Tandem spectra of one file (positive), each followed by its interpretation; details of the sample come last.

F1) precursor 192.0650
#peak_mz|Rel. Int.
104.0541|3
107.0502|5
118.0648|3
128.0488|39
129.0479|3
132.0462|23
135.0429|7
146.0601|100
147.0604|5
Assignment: Mass differences fit CH2O2 to 146.0601, CH2O2 + H2O to 128.0488. Fragment formulas: 146.0601 C9H8NO+, 128.0488 C9H6N+. Likely (2-oxo-2,3-dihydro-1H-indol-3-yl)acetic acid, O=C(O)CC1C(O)=Nc2ccccc21 (C10H9NO3, [M+H]+). Class: Indoles and derivatives. Estimated probability 0.88. tR 172 s.
Ranked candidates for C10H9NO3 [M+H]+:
  0.88 (2-oxo-2,3-dihydro-1H-indol-3-yl)acetic acid, O=C(O)CC1C(O)=Nc2ccccc21
  0.12 something else

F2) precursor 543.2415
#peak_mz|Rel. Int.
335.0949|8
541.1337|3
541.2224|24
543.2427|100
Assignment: Tentative composition C24H40NaO12+. This scan alone may not settle the call. tR 202 s.

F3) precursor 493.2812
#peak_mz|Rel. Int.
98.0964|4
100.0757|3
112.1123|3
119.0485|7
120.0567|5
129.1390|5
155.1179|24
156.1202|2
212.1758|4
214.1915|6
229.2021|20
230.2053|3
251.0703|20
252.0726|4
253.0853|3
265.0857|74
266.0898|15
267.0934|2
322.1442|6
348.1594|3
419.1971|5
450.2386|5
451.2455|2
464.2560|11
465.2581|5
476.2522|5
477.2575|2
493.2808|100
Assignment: Peaks explained: 265.0857 C17H13O3+, 251.0703 C16H11O3+, 229.2021 C11H25N4O+, 155.1179 C8H15N2O+. Tentatively O=C1C2c3cc(ccc3OC2c2ccc(O)cc2)C2CC(O)=NCCCN1CCCCNCCCN2 or a related isomer (C28H36N4O4, [M+H]+). Estimated probability 0.51. tR 208 s.
Ranked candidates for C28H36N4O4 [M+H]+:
  0.35 O=C1C2c3cc(ccc3OC2c2ccc(O)cc2)C2CC(O)=NCCCN1CCCCNCCCN2
  0.12 O=C1CC2NCCCNCCCCN(CCCN1)C(=O)C=Cc1ccc(O)c(c1)Oc1ccc2cc1
  0.11 O=C1CC2NCCCNCCCCN(CCCN1)C(=O)C1c3c(cccc32)OC1c1ccc(O)cc1
  0.06 O=C1CC2NCCCCNCCCN(CCCN1)C(=O)C1c3cc2ccc3OC1c1ccc(O)cc1
  0.36 something else

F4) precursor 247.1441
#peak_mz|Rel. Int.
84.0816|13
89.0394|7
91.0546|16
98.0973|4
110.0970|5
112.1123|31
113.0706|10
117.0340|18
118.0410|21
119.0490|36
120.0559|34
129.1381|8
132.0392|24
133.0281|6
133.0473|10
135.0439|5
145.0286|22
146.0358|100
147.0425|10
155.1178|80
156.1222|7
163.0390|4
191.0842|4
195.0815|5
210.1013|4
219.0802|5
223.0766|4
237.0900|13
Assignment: Low-mass fragments fit 155.1178 C8H15N2O+, 113.0706 C5H9N2O+, 112.1123 C7H14N+, 91.0546 C7H7+. Tentative formulas, best first: C14H19N2O2+ (67% of fragment height). tR 210 s.

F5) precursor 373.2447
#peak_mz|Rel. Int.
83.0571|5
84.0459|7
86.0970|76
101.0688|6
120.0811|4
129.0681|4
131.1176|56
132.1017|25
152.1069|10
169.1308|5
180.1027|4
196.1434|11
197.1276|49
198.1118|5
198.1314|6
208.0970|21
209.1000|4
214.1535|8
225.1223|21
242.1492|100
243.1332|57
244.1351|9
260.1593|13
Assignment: Tentatively Gln-Leu-Ile, CCC(C)C(NC(=O)C(CC(C)C)NC(=O)C(N)CCC(N)=O)C(=O)O or a related isomer (C17H32N4O5, [M+H]+). Estimated probability 0.51. tR 216 s.

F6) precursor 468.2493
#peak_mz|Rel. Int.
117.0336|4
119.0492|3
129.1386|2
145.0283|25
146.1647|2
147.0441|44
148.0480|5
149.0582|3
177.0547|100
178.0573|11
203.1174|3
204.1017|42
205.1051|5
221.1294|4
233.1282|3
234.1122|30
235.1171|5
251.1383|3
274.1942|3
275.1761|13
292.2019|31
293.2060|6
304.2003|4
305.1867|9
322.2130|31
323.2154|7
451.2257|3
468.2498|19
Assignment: Tentatively COc1cc(C=CC(=O)NCCCCN(CCCN)C(=O)C=Cc2ccc(O)cc2)ccc1O or a related isomer (C26H33N3O5, [M+H]+). Class: Cinnamic acids and derivatives. Estimated probability 0.53. tR 232 s.
Ranked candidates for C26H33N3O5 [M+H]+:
  0.12 COc1cc(C=CC(=O)NCCCCN(CCCN)C(=O)C=Cc2ccc(O)cc2)ccc1O
  0.11 COc1cc(C=CC(=O)NCCCCNCCCNC(=O)C=Cc2ccc(O)cc2)ccc1O
  0.10 COc1cc(C=CC(=O)N(CCCCN)CCCNC(=O)C=Cc2ccc(O)cc2)ccc1O
  0.05 COc1cc(C=CC(=O)NCCCNCCCCNC(=O)C=Cc2ccc(O)cc2)ccc1O
  0.62 something else

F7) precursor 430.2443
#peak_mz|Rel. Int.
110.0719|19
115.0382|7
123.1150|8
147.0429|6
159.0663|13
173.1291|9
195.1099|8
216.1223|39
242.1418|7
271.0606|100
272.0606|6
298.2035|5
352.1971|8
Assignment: The ion is C21H36NO8+. This scan alone may not settle the call. Much of the strong signal is not assigned to this ion. tR 236 s.

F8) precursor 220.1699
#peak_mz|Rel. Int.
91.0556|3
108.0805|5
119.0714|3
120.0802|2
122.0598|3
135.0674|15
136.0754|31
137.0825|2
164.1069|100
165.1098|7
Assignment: Mass differences fit C4H8 to 164.1069. Tentatively 6-Ethoxy-2,3,4-trimethyl-1,2,3,4-tetrahydroquinoline, CCOc1ccc2c(c1)C(C)CC(C)(C)N2 (C14H21NO, [M+H]+). Estimated probability 0.57. tR 251 s.
Ranked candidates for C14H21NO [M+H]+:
  0.57 6-Ethoxy-2,3,4-trimethyl-1,2,3,4-tetrahydroquinoline, CCOc1ccc2c(c1)C(C)CC(C)(C)N2
  0.22 8-ethoxy-2,2,4-trimethyl-3,4-dihydro-1H-quinoline, CCOc1cccc2c1NC(C)(C)CC2C
  0.05 7-ethoxy-2,2,4-trimethyl-3,4-dihydro-1H-quinoline, CCOc1ccc2c(c1)NC(C)(C)CC2C
  0.04 7-ethoxy-1,1,3-trimethyl-2,3-dihydroinden-4-amine, CCOc1ccc(N)c2c1C(C)(C)CC2C
  0.12 something else

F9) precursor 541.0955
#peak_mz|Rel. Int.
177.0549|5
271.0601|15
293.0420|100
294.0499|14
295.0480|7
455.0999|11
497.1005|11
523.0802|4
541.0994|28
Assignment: [M+Na]+ of C24H22O13; probably Malonylgenistin, O=C(O)CC(=O)OCC1OC(Oc2cc(O)c3c(=O)c(-c4ccc(O)cc4)coc3c2)C(O)C(O)C1O or a near isomer. Estimated probability 0.75. tR 254 s.
Ranked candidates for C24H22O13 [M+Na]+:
  0.23 Malonylgenistin, O=C(O)CC(=O)OCC1OC(Oc2cc(O)c3c(=O)c(-c4ccc(O)cc4)coc3c2)C(O)C(O)C1O
  0.16 O=C(O)CC(=O)OCC1OC(Oc2cc(O)c3c(=O)cc(-c4ccc(O)cc4)oc3c2)C(O)C(O)C1O
  0.61 something else

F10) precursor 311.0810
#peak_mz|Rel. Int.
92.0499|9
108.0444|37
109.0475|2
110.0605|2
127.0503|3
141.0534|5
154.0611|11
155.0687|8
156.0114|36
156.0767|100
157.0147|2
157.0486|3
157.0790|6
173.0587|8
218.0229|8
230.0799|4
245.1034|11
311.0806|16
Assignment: Main product ions: 245.1034 C12H13N4O2+, 156.0767 C6H10N3O2+, 156.0114 C6H6NO2S+, 154.0611 C6H8N3O2+, 108.0444 C6H6NO+, 92.0499 C6H6N+. Likely Sulfadimethoxine, COc1cc(NS(=O)(=O)c2ccc(N)cc2)nc(OC)n1 (C12H14N4O4S, [M+H]+). Class: Benzene and substituted derivatives. Estimated probability 0.79. tR 262 s.
Ranked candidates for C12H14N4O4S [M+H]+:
  0.79 Sulfadimethoxine, COc1cc(NS(=O)(=O)c2ccc(N)cc2)nc(OC)n1
  0.09 sulphamoprine, COc1cc(OC)nc(NS(=O)(=O)c2ccc(N)cc2)n1
  0.05 Sulfadoxine, COc1ncnc(NS(=O)(=O)c2ccc(N)cc2)c1OC
  0.07 something else

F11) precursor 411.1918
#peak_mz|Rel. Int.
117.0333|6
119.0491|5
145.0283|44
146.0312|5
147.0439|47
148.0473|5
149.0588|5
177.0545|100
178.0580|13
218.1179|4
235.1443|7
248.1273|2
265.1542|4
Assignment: Likely COc1cc(C=CC(=O)NCCCCNC(=O)C=Cc2ccc(O)cc2)ccc1O (C23H26N2O5, [M+H]+). Class: Cinnamic acids and derivatives. Estimated probability 0.72. tR 270 s.
Ranked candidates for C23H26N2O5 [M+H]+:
  0.72 COc1cc(C=CC(=O)NCCCCNC(=O)C=Cc2ccc(O)cc2)ccc1O
  0.04 Coumaroyl feruloylputrescine, COc1cc(C=CC(=O)N(CCCCN)C(=O)C=Cc2ccc(O)cc2)ccc1O
  0.24 something else

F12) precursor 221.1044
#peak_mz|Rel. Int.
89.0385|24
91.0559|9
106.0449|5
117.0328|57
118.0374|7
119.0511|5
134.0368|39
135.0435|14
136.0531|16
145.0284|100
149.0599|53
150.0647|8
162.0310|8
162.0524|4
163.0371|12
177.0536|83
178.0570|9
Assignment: Likely calcium adduct ion: CaC6H19N3O3+. Estimated probability 0.62. tR 274 s.

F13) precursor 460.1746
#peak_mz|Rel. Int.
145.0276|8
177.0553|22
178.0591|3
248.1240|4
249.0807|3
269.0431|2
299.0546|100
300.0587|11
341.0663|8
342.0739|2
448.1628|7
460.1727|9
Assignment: Tentative formulas, best first: C19H30N3O8S+ (90% of fragment height). tR 274 s.

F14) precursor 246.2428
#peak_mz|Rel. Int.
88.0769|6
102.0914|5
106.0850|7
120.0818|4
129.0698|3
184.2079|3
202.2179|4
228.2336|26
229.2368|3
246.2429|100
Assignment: The ion is C14H32NO2+. This scan alone may not settle the call. tR 303 s.

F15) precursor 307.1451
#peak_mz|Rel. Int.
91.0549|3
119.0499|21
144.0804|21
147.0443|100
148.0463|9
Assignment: Peaks explained: 147.0443 C9H7O2+, 144.0804 C10H10N+, 119.0499 C8H7O+. Tentatively O=C(C=Cc1ccc(O)cc1)NCCc1c[nH]c2ccccc12 (C19H18N2O2, [M+H]+). Estimated probability 0.57. tR 308 s.
Ranked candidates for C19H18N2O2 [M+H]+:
  0.57 O=C(C=Cc1ccc(O)cc1)NCCc1c[nH]c2ccccc12
  0.03 O=C(C=Cc1ccc(O)cc1)NCCc1cc2ccccc2[nH]1
  0.40 something else

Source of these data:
Source given for the study: food metagenome
MS platform: maXis
Method: C18 RP-UHPLC, positive mode LC-MS/MS, Bruker maXis Impact
Food description: mazuri flamingo breeder diet 39
Extract: ethanol
Material: Grain_mixtures_zoo_foods_other_plant
Study: GFOP - Food - Plate22 grain complex
Keywords: Global FoodOmics, GFOP, grain, complex, metabolome, microbiome
